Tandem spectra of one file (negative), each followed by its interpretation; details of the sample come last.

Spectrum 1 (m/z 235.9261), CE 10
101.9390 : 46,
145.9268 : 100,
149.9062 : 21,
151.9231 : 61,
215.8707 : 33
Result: Reads as inorganic or metal-containing ion. (p = 0.80). Elutes at 382 s.

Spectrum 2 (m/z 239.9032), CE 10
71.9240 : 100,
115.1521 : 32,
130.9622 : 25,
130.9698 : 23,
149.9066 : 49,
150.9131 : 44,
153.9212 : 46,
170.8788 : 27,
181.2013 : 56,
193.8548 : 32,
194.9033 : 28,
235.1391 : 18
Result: Reads as inorganic or metal-containing ion. A better scan would help confirm this. (p = 0.78). Elutes at 384 s.

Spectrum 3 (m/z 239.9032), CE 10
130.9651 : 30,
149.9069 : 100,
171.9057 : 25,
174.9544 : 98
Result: Reads as inorganic or metal-containing ion. A better scan would help confirm this. (p = 0.78). Elutes at 385 s.

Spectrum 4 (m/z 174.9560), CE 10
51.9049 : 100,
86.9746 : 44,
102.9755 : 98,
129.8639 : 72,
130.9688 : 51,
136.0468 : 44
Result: Best ion formula, uncertain: CH5O6P2-. Some main peaks are unassigned, so the spectrum may be mixed. Elutes at 385 s.

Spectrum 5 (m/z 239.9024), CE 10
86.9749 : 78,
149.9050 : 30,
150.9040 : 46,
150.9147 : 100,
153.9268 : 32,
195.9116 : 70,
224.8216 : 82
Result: Reads as inorganic or metal-containing ion. A better scan would help confirm this. (p = 0.78). Elutes at 386 s.

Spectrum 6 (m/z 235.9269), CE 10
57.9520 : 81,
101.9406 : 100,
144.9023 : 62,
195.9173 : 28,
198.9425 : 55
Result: Reads as inorganic or metal-containing ion. A better scan would help confirm this. (p = 0.78). Elutes at 387 s.

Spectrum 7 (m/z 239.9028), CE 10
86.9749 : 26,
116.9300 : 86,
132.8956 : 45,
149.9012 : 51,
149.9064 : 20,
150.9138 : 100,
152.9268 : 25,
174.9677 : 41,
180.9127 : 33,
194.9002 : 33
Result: Reads as inorganic or metal-containing ion. A better scan would help confirm this. (p = 0.78). Elutes at 388 s.

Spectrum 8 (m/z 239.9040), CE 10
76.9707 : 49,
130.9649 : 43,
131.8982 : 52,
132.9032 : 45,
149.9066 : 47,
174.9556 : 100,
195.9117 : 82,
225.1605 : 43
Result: Reads as inorganic or metal-containing ion. (p = 0.80). Elutes at 389 s.

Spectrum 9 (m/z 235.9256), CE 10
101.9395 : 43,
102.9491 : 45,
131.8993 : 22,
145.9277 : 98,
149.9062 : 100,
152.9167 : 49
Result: Reads as inorganic or metal-containing ion. (p = 0.80). Elutes at 389 s.

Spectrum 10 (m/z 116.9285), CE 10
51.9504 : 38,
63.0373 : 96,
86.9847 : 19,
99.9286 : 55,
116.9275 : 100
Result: Reads as inorganic or metal-containing ion. A better scan would help confirm this. (p = 0.77). Elutes at 390 s.

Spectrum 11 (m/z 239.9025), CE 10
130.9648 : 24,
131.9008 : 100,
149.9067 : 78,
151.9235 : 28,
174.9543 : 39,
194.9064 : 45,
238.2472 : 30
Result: Reads as inorganic or metal-containing ion. A better scan would help confirm this. (p = 0.78). Elutes at 390 s.

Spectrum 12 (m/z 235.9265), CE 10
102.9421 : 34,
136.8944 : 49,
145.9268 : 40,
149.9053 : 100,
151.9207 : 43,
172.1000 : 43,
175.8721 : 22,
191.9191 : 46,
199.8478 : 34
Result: Reads as inorganic or metal-containing ion. A better scan would help confirm this. (p = 0.78). Elutes at 391 s.

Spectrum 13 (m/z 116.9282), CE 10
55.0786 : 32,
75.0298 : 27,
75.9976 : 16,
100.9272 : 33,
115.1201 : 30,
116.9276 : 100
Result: Reads as inorganic or metal-containing ion. A better scan would help confirm this. (p = 0.77). Elutes at 391 s.

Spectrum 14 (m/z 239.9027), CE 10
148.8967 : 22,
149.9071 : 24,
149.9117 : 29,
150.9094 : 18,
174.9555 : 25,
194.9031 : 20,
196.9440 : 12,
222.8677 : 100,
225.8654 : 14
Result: Reads as inorganic or metal-containing ion. A better scan would help confirm this. (p = 0.78). Elutes at 393 s.

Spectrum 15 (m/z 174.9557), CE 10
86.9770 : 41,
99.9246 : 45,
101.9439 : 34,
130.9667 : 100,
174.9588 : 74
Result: Probably not a sample metabolite as such: iron adduct ion, FeC4H4N2ONa-. (p = 0.55). Elutes at 393 s.

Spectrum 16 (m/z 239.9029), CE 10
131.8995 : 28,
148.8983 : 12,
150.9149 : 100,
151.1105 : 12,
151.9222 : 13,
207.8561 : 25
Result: Reads as inorganic or metal-containing ion. (p = 0.80). Elutes at 394 s.

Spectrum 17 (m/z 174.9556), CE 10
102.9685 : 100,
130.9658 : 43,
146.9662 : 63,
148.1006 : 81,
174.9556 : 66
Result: Best ion formula, uncertain: CH5O6P2-. Some main peaks are unassigned, so the spectrum may be mixed. Elutes at 396 s.

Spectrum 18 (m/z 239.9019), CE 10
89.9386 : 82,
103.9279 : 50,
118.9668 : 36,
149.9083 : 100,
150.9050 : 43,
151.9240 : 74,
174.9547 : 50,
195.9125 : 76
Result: Reads as inorganic or metal-containing ion. A better scan would help confirm this. (p = 0.78). Elutes at 396 s.

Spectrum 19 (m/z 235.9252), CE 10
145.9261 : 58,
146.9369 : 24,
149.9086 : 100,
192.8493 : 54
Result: Reads as inorganic or metal-containing ion. A better scan would help confirm this. (p = 0.78). Elutes at 397 s.

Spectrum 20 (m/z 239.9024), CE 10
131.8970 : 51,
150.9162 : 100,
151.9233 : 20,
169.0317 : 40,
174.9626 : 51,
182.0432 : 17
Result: Reads as inorganic or metal-containing ion. A better scan would help confirm this. (p = 0.78). Elutes at 398 s.

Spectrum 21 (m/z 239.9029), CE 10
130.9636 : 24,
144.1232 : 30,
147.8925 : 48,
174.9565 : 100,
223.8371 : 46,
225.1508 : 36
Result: Reads as inorganic or metal-containing ion. A better scan would help confirm this. (p = 0.78). Elutes at 399 s.

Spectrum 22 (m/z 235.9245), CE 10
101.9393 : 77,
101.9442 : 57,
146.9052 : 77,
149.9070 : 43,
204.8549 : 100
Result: Reads as inorganic or metal-containing ion. A better scan would help confirm this. (p = 0.78). Elutes at 399 s.

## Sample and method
Acquired on: Waters SYNAPT G2-S
